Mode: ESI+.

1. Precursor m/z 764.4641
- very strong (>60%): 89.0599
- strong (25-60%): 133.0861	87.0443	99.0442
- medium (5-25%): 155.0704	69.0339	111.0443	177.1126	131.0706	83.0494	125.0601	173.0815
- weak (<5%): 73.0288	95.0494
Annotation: Unassigned. RT = 4.3 min

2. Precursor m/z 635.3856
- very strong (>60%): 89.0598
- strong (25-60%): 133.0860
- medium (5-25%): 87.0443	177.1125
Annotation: [M+H]+ of C28H58O15, probably HO-PEG14-OH, OCCOCCOCCOCCOCCOCCOCCOCCOCCOCCOCCOCCOCCOCCO. Class: Organooxygen compounds. RT = 4.1 min.
Peaks:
177.1125 C8H17O4+
133.0860 C6H13O3+
89.0598 C4H9O2+
87.0443 C4H7O2+
Candidates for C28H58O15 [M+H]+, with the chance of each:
HO-PEG14-OH, OCCOCCOCCOCCOCCOCCOCCOCCOCCOCCOCCOCCOCCOCCO: 0.83
something else: 0.17

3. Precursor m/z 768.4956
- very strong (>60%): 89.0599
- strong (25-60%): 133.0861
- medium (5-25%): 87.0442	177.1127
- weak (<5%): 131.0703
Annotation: C34H74NO17+; most likely C34H70O17 as [M+NH4]+. No structure assigned. Class: Organooxygen compounds. RT = 4.4 min.
Peaks:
177.1127 C8H17O4+
133.0861 C6H13O3+
131.0703 C6H11O3+
89.0599 C4H9O2+
87.0442 C4H7O2+
Candidates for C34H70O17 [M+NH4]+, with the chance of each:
CCOCCOCCOCCOCCOCCOCCOCCOCCOCCOCCOCCOCCOCCOCCOCCOCCO (in silico): 0.14
something else: 0.86

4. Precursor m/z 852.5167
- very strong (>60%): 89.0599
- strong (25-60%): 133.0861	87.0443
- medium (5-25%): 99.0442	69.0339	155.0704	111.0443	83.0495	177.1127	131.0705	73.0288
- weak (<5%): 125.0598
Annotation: Unknown. RT = 4.5 min

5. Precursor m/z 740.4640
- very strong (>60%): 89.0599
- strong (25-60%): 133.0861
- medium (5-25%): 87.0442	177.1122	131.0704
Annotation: [M+NH4]+ of C32H66O17, probably HO-PEG16-OH, OCCOCCOCCOCCOCCOCCOCCOCCOCCOCCOCCOCCOCCOCCOCCOCCO. Class: Organooxygen compounds. RT = 4.4 min.
Peaks:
177.1122 C8H17O4+
133.0861 C6H13O3+
131.0704 C6H11O3+
89.0599 C4H9O2+
87.0442 C4H7O2+
Candidates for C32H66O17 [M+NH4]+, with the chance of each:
HO-PEG16-OH, OCCOCCOCCOCCOCCOCCOCCOCCOCCOCCOCCOCCOCCOCCOCCOCCO: 0.84
something else: 0.16

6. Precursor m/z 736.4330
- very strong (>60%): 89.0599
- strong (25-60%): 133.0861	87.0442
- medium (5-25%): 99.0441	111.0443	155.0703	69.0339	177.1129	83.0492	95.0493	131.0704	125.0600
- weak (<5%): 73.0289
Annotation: C32H66NO17+; most likely C32H62O17 as [M+NH4]+. No structure assigned. RT = 4.3 min.
Peaks:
177.1129 C8H17O4+
155.0703 C8H11O3+
133.0861 C6H13O3+
131.0704 C6H11O3+
125.0600 C7H9O2+
111.0443 C6H7O2+
99.0441 C5H7O2+
95.0493 C6H7O+
89.0599 C4H9O2+
87.0442 C4H7O2+
83.0492 C5H7O+
73.0289 C3H5O2+
69.0339 C4H5O+
Candidates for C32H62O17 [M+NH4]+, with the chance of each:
OCCOCCOCCOCCOCCOCCOCCOC1COC2C(OCCOCCOCCOCCOCCOCCO)COC12 (in silico): 0.12
something else: 0.88

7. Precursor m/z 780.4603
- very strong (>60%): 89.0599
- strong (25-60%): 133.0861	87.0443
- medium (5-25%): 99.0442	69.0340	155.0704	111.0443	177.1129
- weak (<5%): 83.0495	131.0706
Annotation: Unassigned. RT = 4.3 min

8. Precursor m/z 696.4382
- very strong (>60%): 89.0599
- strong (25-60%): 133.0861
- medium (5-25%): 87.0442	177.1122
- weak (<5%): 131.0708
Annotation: [M+NH4]+ of C30H62O16, probably HO-PEG15-OH, OCCOCCOCCOCCOCCOCCOCCOCCOCCOCCOCCOCCOCCOCCOCCO. Class: Organooxygen compounds. RT = 4.3 min.
Peaks:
177.1122 C8H17O4+
133.0861 C6H13O3+
131.0708 C6H11O3+
89.0599 C4H9O2+
87.0442 C4H7O2+
Candidates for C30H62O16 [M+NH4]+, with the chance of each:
HO-PEG15-OH, OCCOCCOCCOCCOCCOCCOCCOCCOCCOCCOCCOCCOCCOCCOCCO: 0.89
something else: 0.11

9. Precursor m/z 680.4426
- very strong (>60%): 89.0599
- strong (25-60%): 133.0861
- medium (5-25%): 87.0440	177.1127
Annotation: C30H66NO15+; most likely C30H62O15 as [M+NH4]+. No structure assigned. Class: Organooxygen compounds. RT = 4.2 min.
Peaks:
177.1127 C8H17O4+
133.0861 C6H13O3+
89.0599 C4H9O2+
87.0440 C4H7O2+
Candidates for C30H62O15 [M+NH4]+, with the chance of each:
CCOCCOCCOCCOCCOCCOCCOCCOCCOCCOCCOCCOCCOCCOCCO: 0.43
OCCOCCOCCOCCOCCOCCOCCCCOCCOCCOCCOCCOCCOCCOCCO: 0.17
something else: 0.40

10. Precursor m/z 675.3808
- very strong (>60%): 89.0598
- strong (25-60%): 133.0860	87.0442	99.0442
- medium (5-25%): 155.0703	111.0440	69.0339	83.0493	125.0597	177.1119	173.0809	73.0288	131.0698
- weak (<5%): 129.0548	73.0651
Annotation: Best ion formula, uncertain: C30H59O16+. RT = 4.1 min.
Peaks:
177.1119 C8H17O4+
173.0809 C8H13O4+
155.0703 C8H11O3+
133.0860 C6H13O3+
131.0698 C6H11O3+
129.0548 C6H9O3+
125.0597 C7H9O2+
111.0440 C6H7O2+
99.0442 C5H7O2+
89.0598 C4H9O2+
87.0442 C4H7O2+
83.0493 C5H7O+
73.0651 C4H9O+
73.0288 C3H5O2+
69.0339 C4H5O+

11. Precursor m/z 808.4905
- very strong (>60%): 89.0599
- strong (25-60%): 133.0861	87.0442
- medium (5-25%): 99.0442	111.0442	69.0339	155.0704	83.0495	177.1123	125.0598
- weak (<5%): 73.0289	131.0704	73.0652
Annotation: No annotation. RT = 4.4 min

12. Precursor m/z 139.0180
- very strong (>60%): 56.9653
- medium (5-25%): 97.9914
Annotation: Reads as calcium adduct ion (CaC4H7N2O+). This scan alone may not settle the call. RT = 4.5 min

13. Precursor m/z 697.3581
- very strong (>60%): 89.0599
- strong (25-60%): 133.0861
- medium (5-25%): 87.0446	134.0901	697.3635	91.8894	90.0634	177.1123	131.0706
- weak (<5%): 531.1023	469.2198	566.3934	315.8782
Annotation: No annotation. RT = 4.1 min

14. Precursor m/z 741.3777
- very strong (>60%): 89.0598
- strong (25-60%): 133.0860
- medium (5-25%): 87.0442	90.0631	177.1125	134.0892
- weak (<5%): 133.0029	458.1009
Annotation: Unassigned. RT = 4.3 min

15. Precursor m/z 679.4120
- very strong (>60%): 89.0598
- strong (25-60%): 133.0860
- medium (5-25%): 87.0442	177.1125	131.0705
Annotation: [M+H]+ of C30H62O16, probably HO-PEG15-OH, OCCOCCOCCOCCOCCOCCOCCOCCOCCOCCOCCOCCOCCOCCOCCO. Class: Organooxygen compounds. RT = 4.3 min.
Peaks:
177.1125 C8H17O4+
133.0860 C6H13O3+
131.0705 C6H11O3+
89.0598 C4H9O2+
87.0442 C4H7O2+
Candidates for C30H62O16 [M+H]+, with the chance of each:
HO-PEG15-OH, OCCOCCOCCOCCOCCOCCOCCOCCOCCOCCOCCOCCOCCOCCOCCO: 0.86
something else: 0.14

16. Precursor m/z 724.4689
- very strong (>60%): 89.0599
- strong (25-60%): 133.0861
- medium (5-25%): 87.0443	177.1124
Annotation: Best ion formula, uncertain: C32H70NO16+. RT = 4.3 min.
Peaks:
177.1124 C8H17O4+
133.0861 C6H13O3+
89.0599 C4H9O2+
87.0443 C4H7O2+
Candidates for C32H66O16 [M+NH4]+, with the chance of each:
OCCOCCOCCOCCOCCOCCOCCOCCCCOCCOCCOCCOCCOCCOCCOCCO (in silico): 0.11
CCOCCOCCOCCOCCOCCOCCOCCOCCOCCOCCOCCOCCOCCOCCOCCO: 0.04
something else: 0.85

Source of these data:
Sample origin: Mus musculus
Mass spectrometer: Q Exactive
Study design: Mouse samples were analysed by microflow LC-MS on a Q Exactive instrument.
Preparation in this study: Microflow LC on a Q Exactive.
Sample metadata: method: microflow LC, Q Exactive
Project: 07192021 samples QE data
